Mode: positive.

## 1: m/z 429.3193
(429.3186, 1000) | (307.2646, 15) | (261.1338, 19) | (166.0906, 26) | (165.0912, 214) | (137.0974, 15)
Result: Candidate ion formulas, none certain: C24H45O6+, score 0.11. Eluted at 466 s.

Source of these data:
Source given for the study: food metagenome
Acquired on: maXis
This injection: material: Milk_cows_fluid_1_fat; method: C18 RP-UHPLC, positive mode, maXis Impact; extract: ethanol
Data set: GFOP - Food - Plate8 normalLQ
